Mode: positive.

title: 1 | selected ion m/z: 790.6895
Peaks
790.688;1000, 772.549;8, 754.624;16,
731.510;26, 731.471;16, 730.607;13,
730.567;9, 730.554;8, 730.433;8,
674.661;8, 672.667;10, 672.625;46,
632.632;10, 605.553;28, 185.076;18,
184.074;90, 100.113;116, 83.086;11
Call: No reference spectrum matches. No formula scored well. Small ions: 100.113 C6H14N+, 83.086 C6H11+. Elutes at 530 s.

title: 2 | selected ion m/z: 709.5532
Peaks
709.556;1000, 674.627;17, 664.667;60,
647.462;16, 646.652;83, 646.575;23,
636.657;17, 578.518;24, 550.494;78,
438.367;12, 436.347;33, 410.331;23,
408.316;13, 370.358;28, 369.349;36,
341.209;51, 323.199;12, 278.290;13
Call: The ion is C47H74NaO3+. This ion alone may not settle the call. Elutes at 537 s.

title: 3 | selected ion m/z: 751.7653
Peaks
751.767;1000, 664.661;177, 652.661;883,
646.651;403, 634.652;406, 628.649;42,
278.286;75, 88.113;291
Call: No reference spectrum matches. Tentative formulas, best first: C48H99N2O3+ (54% of fragment height). Elutes at 538 s.

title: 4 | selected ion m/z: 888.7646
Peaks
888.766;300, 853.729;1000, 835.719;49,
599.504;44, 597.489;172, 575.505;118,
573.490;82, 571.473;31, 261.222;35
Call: C55H102NO7+; most likely C55H98O7 as [M+NH4]+. No structure assigned. Likely class: Glycerolipids. (p = 0.99). Elutes at 538 s.
Peak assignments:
573.490 C37H65O4+
575.505 C37H67O4+
599.504 C39H67O4+
835.719 C55H95O5+ loss of 2 H2O + NH3
853.729 C55H97O6+ loss of H2O + NH3
888.766 C55H102NO7+ precursor

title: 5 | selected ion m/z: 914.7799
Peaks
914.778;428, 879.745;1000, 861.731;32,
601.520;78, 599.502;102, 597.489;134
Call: Tentative composition C57H104NO7+. Elutes at 539 s.
Peak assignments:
597.489 C39H65O4+
599.502 C39H67O4+
601.520 C39H69O4+
879.745 C57H99O6+ loss of H2O + NH3
914.778 C57H104NO7+ precursor

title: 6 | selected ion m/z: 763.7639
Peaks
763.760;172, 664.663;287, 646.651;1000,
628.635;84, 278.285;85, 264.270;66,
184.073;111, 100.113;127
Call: C49H99N2O3+; most likely C49H95NO3 as [M+NH4]+. No structure assigned. (p = 0.74). Elutes at 540 s.
Peak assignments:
100.113 C6H14N+
264.270 C18H34N+
278.285 C19H36N+
646.651 C43H84NO2+ loss of C6H15NO
664.663 C43H86NO3+ loss of C6H13N
763.760 C49H99N2O3+ precursor

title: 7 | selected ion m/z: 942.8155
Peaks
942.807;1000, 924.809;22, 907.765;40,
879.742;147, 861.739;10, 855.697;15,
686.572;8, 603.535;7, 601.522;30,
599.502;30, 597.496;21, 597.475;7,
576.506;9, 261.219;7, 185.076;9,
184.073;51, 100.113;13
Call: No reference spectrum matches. No formula scored well. Precursor loses H2O to 924.809. Small ions: 100.113 C6H14N+. Elutes at 541 s.

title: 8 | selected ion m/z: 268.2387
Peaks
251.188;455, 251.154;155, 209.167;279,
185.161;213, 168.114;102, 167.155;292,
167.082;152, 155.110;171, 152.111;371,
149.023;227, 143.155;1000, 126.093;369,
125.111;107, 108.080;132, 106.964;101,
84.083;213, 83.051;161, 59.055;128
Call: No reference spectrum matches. No formula scored well. Small ions: 167.155 C10H19N2+, 143.155 C8H19N2+, 108.080 C7H10N+. Elutes at 542 s.

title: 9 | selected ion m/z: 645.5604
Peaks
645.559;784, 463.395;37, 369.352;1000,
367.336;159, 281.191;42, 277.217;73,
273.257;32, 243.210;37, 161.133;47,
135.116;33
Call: Tentatively the lipid CE 18:4 (C45H72O2, [M+H]+). (p = 0.59). Elutes at 542 s.
Peak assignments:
161.133 C12H17+
277.217 C18H29O2+
281.191 C20H25O+
367.336 C27H43+
369.352 C27H45+
645.559 C45H73O2+ precursor

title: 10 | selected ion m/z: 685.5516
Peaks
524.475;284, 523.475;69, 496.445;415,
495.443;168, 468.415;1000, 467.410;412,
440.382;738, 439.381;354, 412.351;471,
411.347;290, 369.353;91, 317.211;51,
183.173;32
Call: Tentative composition C45H74NaO3+. This ion alone may not settle the call. Some main peaks are unassigned, so the spectrum may be mixed. Elutes at 543 s.

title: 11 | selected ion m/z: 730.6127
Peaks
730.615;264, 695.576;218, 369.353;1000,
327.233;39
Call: Likely the lipid CE 22:6;O (C49H76O3, [M+NH4]+). (p = 0.85). Elutes at 545 s.
Peak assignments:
369.353 C27H45+
695.576 C49H75O2+ loss of H2O + NH3
730.615 C49H80NO3+ precursor

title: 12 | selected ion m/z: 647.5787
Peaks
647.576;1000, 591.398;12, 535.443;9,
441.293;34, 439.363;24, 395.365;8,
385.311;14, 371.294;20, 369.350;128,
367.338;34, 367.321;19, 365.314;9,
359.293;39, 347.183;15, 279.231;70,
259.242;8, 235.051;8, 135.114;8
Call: Likely the lipid CE 18:3 (C45H74O2, [M+H]+). (p = 0.88). Elutes at 547 s.
Peak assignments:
259.242 C19H31+
279.231 C18H31O2+
359.293 C24H39O2+
367.338 C27H43+
369.350 C27H45+
371.294 C25H39O2+
385.311 C26H41O2+
647.576 C45H75O2+ precursor

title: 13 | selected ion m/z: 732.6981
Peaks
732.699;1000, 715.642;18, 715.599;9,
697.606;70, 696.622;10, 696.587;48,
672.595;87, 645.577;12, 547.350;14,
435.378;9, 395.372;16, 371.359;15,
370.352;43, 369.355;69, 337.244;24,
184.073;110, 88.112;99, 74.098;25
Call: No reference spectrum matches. No formula scored well. Small ions: 88.112 C5H14N+. Elutes at 548 s.

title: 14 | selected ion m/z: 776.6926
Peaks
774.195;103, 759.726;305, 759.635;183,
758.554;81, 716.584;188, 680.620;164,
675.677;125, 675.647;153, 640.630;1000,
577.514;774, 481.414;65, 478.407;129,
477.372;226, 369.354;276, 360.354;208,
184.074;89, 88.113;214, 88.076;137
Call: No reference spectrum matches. No formula scored well. Small ions: 88.113 C5H14N+, 88.076 C4H10NO+. Elutes at 551 s.

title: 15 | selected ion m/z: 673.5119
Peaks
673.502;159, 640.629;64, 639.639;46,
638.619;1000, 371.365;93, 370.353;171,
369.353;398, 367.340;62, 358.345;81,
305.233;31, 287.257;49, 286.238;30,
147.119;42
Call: Likely inorganic or metal-containing ion. A better scan would help confirm this. (p = 0.78). Elutes at 552 s.

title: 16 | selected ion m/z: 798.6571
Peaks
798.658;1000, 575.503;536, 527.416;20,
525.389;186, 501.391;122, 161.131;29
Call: Tentative composition C48H89NNaO6+. This ion alone may not settle the call. (p = 0.51). Elutes at 558 s.
Peak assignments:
501.391 C30H54NaO4+
525.389 C32H54NaO4+
798.658 C48H89NNaO6+ precursor

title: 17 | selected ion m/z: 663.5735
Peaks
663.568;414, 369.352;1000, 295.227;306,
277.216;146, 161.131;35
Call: C45H75O3+; most likely C45H74O3 as [M+H]+. No structure assigned. Likely class: Steroids and steroid derivatives. (p = 1.00). Elutes at 562 s.
Peak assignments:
277.216 C18H29O2+
295.227 C18H31O3+
369.352 C27H45+
663.568 C45H75O3+ precursor
Possible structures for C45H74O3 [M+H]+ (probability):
CCCCCc1oc(CCCCCCC(=O)OC2CCC3(C)C(=CCC4C3CCC3(C)C(C(C)CCCC(C)C)CCC43)C2)c(C)c1C, p=0.14
none of these, p=0.86

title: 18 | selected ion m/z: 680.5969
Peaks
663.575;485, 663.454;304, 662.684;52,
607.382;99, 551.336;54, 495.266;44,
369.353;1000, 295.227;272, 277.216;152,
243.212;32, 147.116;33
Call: Tentatively CCCc1oc(CCCCCCCCC(=O)OC2CCC3(C)C(=CCC4C3CCC3(C)C(C(C)CCCC(C)C)CCC43)C2)c(C)c1C or a related isomer (C45H74O3, [M+NH4]+). Likely class: Steroids and steroid derivatives. (p = 0.53). Elutes at 563 s.
Peak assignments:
277.216 C18H29O2+
295.227 C18H31O3+
369.353 C27H45+
663.575 C45H75O3+ loss of NH3
Possible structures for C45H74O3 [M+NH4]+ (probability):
CCCCCc1oc(CCCCCCC(=O)OC2CCC3(C)C(=CCC4C3CCC3(C)C(C(C)CCCC(C)C)CCC43)C2)c(C)c1C, p=0.14
CCCc1oc(CCCCCCCCC(=O)OC2CCC3(C)C(=CCC4C3CCC3(C)C(C(C)CCCC(C)C)CCC43)C2)c(C)c1C, p=0.10
none of these, p=0.76

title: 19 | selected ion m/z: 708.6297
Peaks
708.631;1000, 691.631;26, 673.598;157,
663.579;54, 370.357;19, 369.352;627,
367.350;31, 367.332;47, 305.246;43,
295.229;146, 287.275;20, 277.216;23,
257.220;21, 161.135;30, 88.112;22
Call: C47H82NO3+; most likely C47H78O3 as [M+NH4]+. No structure assigned. A better scan would help confirm this. (p = 0.71). Elutes at 563 s.
Peak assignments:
295.229 C18H31O3+
369.352 C27H45+
708.631 C47H82NO3+ precursor

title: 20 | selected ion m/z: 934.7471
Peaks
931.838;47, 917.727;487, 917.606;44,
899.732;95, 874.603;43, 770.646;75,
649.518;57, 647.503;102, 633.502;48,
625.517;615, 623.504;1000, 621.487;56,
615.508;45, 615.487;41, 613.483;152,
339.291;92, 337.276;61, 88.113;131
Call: C59H100NO7+; most likely C59H96O7 as [M+NH4]+. No structure assigned. Likely class: Glycerolipids. (p = 0.89). Elutes at 570 s.
Peak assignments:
339.291 C21H39O3+
613.483 C39H65O5+
621.487 C41H65O4+
623.504 C41H67O4+
625.517 C41H69O4+
647.503 C43H67O4+
649.518 C43H69O4+
770.646 C52H84NO3+ loss of C7H16O4
917.727 C59H97O7+ loss of NH3

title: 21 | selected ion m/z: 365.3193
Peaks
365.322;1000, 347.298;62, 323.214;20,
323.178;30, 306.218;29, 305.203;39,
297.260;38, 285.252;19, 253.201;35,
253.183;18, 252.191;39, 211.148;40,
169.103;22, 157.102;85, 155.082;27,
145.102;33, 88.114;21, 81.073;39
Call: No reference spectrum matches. No formula scored well. Small ions: 157.102 C12H13+, 145.102 C11H13+. Elutes at 570 s.

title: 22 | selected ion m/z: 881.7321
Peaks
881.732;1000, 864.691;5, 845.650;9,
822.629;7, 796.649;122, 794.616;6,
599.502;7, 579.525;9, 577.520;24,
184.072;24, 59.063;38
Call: Tentative composition C55H97N2O6+. This ion alone may not settle the call. (p = 0.79). Elutes at 572 s.
Peak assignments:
184.072 C9H12O4+•
577.520 C37H69O4+
579.525 C39H67N2O+
796.649 C50H86NO6+ loss of C5H11N
881.732 C55H97N2O6+ precursor

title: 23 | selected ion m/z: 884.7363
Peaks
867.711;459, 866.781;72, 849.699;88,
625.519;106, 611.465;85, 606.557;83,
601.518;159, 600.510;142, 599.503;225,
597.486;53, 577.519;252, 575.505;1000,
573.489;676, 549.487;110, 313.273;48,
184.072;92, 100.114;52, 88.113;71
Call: Tentative composition C55H98NO7+. Elutes at 572 s.
Peak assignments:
313.273 C19H37O3+
549.487 C35H65O4+
573.489 C37H65O4+
575.505 C37H67O4+
577.519 C37H69O4+
597.486 C39H65O4+
599.503 C39H67O4+
600.510 C39H68O4+•
601.518 C39H69O4+
611.465 C39H63O5+
625.519 C41H69O4+
849.699 C55H93O6+ loss of H2O + NH3
867.711 C55H95O7+ loss of NH3

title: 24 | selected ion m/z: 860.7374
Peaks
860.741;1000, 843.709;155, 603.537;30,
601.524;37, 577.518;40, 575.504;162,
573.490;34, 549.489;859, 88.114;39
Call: Tentative composition C53H98NO7+. Elutes at 576 s.
Peak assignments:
549.489 C35H65O4+
575.504 C37H67O4+
577.518 C37H69O4+
843.709 C53H95O7+ loss of NH3
860.741 C53H98NO7+ precursor

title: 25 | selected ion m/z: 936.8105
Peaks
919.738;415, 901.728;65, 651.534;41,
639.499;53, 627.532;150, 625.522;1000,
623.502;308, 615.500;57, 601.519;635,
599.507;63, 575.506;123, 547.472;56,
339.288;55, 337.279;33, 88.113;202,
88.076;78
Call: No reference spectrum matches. No formula scored well. Small ions: 88.113 C5H14N+, 88.076 C4H10NO+. Elutes at 577 s.

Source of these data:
Sample metadata: method: reversed-phase LC-MS, positive mode, QTOF; run type: pooled QC
Study: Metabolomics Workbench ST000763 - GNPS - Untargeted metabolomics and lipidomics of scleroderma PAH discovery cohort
